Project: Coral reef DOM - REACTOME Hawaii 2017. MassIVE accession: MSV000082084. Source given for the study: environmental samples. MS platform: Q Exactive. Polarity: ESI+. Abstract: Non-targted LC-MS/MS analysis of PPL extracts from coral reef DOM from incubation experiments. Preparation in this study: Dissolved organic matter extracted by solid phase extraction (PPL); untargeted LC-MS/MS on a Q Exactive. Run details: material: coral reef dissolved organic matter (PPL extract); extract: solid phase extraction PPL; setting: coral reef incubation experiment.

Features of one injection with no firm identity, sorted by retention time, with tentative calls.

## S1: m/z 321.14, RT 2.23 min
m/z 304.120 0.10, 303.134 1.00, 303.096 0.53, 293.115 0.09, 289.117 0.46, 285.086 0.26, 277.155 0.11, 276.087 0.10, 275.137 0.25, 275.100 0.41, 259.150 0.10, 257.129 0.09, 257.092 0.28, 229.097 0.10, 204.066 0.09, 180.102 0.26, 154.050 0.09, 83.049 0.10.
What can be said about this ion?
Small ions: 154.050 C7H8NO3+, 83.049 C5H7O+.

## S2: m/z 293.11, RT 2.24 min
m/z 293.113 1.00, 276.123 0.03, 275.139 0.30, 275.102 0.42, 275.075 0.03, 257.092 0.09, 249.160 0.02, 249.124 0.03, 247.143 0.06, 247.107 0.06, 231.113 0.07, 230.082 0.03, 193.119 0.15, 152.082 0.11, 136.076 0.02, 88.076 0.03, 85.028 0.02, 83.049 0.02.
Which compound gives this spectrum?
Small ions: 136.076 C8H10NO+, 88.076 C4H10NO+, 85.028 C4H5O2+, 83.049 C5H7O+.

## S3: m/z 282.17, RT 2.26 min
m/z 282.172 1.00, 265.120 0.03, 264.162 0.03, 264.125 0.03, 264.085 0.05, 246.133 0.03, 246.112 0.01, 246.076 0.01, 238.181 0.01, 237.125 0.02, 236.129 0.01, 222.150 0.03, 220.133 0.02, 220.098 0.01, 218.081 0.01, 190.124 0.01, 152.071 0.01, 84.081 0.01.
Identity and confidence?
Small ions: 84.081 C5H10N+. Often a marker: 84.081 (lysine or pipecolate immonium); isomers are possible.

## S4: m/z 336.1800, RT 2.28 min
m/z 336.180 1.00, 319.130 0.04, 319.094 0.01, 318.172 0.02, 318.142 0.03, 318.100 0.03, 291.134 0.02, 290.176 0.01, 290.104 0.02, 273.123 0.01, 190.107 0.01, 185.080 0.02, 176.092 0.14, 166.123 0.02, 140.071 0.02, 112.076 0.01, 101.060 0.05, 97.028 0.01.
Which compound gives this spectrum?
Small ions: 166.123 C10H16NO+, 140.071 C7H10NO2+, 112.076 C6H10NO+, 101.060 C5H9O2+, 97.028 C5H5O2+.

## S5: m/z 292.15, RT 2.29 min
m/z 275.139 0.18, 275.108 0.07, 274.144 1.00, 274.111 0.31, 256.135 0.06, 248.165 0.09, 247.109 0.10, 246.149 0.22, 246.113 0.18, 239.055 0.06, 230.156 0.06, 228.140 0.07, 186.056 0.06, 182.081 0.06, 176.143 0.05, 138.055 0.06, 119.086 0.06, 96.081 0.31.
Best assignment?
Reads as calcium adduct ion (CaC11H28N2O2S+).

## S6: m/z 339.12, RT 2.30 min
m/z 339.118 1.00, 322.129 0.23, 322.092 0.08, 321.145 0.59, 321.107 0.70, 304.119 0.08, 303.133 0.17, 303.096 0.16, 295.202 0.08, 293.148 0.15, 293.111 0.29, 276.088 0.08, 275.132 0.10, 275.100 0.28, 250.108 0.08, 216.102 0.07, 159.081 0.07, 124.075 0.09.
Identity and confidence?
Small ions: 124.075 C7H10NO+.

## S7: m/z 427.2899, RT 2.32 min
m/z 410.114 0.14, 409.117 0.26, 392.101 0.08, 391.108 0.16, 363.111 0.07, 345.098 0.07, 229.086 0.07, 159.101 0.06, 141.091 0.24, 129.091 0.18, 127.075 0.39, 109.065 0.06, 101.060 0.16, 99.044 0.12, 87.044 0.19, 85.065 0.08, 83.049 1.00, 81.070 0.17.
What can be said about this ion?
Small ions: 159.101 C8H15O3+, 141.091 C8H13O2+, 129.091 C7H13O2+, 127.075 C7H11O2+, 109.065 C7H9O+, 101.060 C5H9O2+, 99.044 C5H7O2+, 87.044 C4H7O2+, 85.065 C5H9O+, 83.049 C5H7O+, 81.070 C6H9+.

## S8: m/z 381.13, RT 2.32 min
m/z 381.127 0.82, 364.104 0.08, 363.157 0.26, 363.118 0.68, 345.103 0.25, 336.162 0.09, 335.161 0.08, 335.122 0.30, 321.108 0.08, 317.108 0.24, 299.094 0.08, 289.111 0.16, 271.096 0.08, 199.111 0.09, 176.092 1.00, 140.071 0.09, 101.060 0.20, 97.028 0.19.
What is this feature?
Small ions: 140.071 C7H10NO2+, 101.060 C5H9O2+, 97.028 C5H5O2+.

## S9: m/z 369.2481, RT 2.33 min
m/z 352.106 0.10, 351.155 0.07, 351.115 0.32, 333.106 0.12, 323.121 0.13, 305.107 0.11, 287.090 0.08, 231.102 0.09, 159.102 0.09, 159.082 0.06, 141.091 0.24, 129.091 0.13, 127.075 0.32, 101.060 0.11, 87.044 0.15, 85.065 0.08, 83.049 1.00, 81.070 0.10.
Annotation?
Small ions: 159.102 C8H15O3+, 141.091 C8H13O2+, 129.091 C7H13O2+, 127.075 C7H11O2+, 101.060 C5H9O2+, 87.044 C4H7O2+, 85.065 C5H9O+, 83.049 C5H7O+, 81.070 C6H9+.

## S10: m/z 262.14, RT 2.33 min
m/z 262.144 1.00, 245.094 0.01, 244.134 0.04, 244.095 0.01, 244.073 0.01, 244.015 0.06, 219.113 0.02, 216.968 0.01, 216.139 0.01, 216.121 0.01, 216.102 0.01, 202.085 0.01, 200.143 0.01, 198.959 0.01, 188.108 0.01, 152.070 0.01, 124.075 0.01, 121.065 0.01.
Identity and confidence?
Small ions: 121.065 C8H9O+.

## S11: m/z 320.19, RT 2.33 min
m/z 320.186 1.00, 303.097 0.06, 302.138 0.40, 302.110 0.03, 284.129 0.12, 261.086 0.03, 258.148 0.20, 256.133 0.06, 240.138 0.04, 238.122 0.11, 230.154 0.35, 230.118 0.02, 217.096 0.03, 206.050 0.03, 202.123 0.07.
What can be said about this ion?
Reads as calcium adduct ion (CaC14H33N2OCl+).

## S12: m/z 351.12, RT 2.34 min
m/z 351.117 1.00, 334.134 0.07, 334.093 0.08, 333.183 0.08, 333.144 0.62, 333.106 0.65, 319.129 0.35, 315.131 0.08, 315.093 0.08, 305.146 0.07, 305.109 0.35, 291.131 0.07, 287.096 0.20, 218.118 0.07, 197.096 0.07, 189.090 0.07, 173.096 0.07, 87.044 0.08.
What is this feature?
Small ions: 87.044 C4H7O2+.

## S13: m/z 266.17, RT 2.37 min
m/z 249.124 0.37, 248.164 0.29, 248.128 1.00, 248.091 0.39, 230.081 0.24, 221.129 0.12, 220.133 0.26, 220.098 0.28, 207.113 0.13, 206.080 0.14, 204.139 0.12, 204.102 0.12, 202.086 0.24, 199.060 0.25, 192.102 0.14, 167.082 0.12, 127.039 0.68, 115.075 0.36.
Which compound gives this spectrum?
Small ions: 115.075 C6H11O2+.

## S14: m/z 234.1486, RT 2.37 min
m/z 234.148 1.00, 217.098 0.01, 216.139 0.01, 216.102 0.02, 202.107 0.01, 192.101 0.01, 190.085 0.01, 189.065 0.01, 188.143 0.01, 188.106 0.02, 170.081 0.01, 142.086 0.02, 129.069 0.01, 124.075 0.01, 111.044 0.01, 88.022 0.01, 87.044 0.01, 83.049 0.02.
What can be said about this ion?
Small ions: 142.086 C7H12NO2+, 129.069 C10H9+, 124.075 C7H10NO+, 111.044 C6H7O2+, 87.044 C4H7O2+, 83.049 C5H7O+.

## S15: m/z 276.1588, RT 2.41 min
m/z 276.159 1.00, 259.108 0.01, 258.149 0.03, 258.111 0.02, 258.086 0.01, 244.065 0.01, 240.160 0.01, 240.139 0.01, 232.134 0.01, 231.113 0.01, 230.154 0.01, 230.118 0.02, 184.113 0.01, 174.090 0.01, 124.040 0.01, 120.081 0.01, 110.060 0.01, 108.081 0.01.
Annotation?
Small ions: 120.081 C8H10N+, 108.081 C7H10N+. Often a marker: 120.081 (phenylalanine immonium); isomers are possible.
